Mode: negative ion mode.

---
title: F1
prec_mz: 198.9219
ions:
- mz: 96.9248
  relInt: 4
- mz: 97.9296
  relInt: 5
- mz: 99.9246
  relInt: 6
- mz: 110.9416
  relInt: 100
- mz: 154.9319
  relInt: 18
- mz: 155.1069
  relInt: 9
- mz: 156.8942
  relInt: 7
Likely inorganic or metal-containing ion. The spectrum may be mixed. Elutes at 302 s. CE 21.5.

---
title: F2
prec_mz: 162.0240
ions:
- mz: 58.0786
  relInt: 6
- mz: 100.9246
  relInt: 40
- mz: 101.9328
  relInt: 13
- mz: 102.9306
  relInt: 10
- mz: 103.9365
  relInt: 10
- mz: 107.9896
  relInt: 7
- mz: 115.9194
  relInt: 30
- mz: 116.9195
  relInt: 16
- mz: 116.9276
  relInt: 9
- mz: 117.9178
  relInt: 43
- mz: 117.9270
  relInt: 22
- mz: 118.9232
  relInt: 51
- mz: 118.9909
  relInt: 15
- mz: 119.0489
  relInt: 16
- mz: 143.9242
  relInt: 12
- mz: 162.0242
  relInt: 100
Likely inorganic or metal-containing ion. Elutes at 302 s. CE 21.5.

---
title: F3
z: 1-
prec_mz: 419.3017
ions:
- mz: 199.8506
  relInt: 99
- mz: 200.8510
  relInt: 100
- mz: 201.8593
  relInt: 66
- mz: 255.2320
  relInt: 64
Best ion formula, uncertain: C22H43O7-. This scan alone may not settle the call. Some main peaks are unassigned, so the spectrum may be mixed. Elutes at 303 s. CE 21.5.

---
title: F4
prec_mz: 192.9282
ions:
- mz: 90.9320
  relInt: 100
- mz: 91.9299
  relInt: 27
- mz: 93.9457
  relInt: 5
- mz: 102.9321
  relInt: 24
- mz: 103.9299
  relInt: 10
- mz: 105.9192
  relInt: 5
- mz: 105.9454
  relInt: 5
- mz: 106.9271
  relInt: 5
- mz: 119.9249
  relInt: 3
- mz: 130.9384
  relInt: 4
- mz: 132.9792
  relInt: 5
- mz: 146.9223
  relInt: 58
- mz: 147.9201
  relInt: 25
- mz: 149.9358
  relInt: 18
Likely inorganic or metal-containing ion. Elutes at 303 s. CE 21.5.

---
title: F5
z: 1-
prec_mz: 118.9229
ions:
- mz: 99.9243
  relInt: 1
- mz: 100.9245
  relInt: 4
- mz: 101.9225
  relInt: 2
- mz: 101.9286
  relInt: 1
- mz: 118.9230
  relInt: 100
Likely inorganic or metal-containing ion. Elutes at 303 s. CE 21.5.

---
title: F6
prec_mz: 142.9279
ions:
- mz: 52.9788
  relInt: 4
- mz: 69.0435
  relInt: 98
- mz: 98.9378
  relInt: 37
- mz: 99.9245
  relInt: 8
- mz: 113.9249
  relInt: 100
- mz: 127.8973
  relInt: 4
Likely inorganic or metal-containing ion. This scan alone may not settle the call. Elutes at 303 s. CE 21.5.

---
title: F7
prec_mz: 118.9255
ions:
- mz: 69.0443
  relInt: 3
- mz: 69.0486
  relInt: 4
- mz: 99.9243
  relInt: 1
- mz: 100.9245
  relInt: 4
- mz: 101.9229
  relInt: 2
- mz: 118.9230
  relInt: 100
Likely inorganic or metal-containing ion. Elutes at 303 s. CE 21.5.

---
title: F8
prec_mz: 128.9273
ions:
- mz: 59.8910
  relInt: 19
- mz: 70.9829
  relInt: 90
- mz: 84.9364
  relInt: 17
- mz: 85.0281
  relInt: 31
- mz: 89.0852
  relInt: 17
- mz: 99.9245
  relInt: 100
Likely inorganic or metal-containing ion. The spectrum may be mixed. Elutes at 304 s. CE 21.5.

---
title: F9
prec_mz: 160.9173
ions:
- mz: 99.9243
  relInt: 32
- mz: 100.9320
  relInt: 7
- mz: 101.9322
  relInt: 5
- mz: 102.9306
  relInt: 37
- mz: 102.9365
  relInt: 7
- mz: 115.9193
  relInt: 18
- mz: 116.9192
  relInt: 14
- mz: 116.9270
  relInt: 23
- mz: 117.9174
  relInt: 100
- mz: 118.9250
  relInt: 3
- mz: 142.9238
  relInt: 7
Likely inorganic or metal-containing ion. The spectrum may be mixed. Elutes at 304 s. CE 21.5.

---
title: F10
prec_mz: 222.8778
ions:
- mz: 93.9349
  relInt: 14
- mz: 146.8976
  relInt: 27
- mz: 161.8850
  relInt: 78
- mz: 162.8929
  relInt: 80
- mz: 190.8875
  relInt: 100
Likely inorganic or metal-containing ion. Elutes at 304 s. CE 21.5.

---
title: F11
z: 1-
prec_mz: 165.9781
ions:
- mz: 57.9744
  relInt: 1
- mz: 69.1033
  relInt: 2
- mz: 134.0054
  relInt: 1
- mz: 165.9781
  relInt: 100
Likely inorganic or metal-containing ion. This scan alone may not settle the call. Elutes at 304 s. CE 21.5.

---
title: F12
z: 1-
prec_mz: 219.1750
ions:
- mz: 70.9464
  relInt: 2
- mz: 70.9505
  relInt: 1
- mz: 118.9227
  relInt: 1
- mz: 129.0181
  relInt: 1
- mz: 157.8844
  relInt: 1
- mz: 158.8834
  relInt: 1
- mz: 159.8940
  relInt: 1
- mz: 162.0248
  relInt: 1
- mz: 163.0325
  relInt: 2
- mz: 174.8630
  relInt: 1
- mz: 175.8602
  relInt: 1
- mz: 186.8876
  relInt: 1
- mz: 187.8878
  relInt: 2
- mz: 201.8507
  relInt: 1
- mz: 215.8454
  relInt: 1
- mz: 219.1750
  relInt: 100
Likely inorganic or metal-containing ion. Elutes at 305 s. CE 21.5.

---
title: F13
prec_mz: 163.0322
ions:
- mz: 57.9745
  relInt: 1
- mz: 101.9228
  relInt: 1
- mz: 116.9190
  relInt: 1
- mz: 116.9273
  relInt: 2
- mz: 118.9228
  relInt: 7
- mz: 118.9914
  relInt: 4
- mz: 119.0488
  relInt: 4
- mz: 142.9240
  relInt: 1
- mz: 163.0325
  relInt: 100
Likely inorganic or metal-containing ion. Elutes at 305 s. CE 21.5.

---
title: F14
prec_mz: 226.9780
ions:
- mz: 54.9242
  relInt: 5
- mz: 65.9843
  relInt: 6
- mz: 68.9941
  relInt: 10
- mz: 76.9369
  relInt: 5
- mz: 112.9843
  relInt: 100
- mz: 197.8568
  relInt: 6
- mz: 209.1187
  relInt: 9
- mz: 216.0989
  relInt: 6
Likely inorganic or metal-containing ion. This scan alone may not settle the call. Elutes at 305 s. CE 21.5.

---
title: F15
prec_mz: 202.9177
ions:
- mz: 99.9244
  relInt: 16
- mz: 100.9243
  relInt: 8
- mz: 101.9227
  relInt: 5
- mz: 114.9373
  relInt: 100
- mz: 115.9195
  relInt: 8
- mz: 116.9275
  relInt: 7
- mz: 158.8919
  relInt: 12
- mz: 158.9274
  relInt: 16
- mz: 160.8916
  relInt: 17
Likely inorganic or metal-containing ion. Elutes at 305 s. CE 21.5.

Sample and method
Source: Solanum lycopersicum
Acquired on: Thermo Q Exactive Plus Orbitrap
Treatment: control (no waterlogging)
Material: roots
Strain: Moneymaker
Extract: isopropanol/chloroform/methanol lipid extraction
Method: C30 reversed phase, negative mode
Sample: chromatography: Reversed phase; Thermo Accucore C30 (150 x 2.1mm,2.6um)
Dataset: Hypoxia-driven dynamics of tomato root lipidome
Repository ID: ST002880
